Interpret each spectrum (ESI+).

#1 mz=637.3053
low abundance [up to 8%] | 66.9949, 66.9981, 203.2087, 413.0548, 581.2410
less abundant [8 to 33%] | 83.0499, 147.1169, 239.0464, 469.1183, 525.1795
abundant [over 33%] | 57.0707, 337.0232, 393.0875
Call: Small ions: 147.1169 C11H15+, 83.0499 C5H7O+. Elutes at 4.3 min.

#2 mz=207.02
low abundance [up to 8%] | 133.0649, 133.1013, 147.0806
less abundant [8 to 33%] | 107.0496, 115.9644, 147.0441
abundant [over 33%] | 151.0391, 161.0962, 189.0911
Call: Small ions: 107.0496 C7H7O+. Elutes at 4.3 min.

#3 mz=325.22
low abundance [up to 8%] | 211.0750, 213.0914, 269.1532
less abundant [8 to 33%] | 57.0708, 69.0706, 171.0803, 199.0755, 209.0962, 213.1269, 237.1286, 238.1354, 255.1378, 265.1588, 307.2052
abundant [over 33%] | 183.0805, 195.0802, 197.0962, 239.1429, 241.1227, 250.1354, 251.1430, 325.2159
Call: Unassigned. Elutes at 4.3 min.

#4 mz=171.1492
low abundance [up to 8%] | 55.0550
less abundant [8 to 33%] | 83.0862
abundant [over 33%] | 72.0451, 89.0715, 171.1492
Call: Small ions: 89.0715 C3H9N2O+, 83.0862 C6H11+. Elutes at 4.3 min.

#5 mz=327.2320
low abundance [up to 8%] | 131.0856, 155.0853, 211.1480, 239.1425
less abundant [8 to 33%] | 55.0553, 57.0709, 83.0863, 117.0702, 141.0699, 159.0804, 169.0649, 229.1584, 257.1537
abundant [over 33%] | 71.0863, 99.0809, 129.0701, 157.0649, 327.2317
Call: Small ions: 131.0856 C10H11+, 129.0701 C10H9+, 117.0702 C9H9+, 99.0809 C6H11O+, 83.0863 C6H11+. Elutes at 4.3 min.

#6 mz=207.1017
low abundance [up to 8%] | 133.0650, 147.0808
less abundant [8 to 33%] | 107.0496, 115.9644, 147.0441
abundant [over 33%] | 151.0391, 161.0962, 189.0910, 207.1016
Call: Small ions: 151.0391 C8H7O3+, 133.0650 C9H9O+, 107.0496 C7H7O+. Elutes at 4.3 min.

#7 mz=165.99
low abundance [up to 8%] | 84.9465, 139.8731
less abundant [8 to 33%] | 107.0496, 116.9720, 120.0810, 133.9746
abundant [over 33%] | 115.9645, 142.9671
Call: Likely inorganic or metal-containing ion. Estimated probability 0.80. Elutes at 4.3 min.

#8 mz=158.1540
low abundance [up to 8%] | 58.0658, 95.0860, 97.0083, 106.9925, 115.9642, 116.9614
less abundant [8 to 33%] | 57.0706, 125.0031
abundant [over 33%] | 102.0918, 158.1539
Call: Small ions: 102.0918 C5H12NO+, 58.0658 C3H8N+. Elutes at 4.4 min.

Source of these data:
Organism: Penicillium sp.
MS platform: Q-Exactive Plus
Preparation in this study: Q-Exactive Plus, data-dependent MS2, positive mode.
Study design: Penicillium sp. was grown on potato dextrose broth that had been depleted by solid-phase extraction, over successive generations. The design probes how depleted medium affects metabolite production.
Sample: medium: potato dextrose broth, SPE-depleted; method: Q-Exactive Plus, ddMS2, positive mode
Title: Penicillium sp SPE DepletedMedia
Accession: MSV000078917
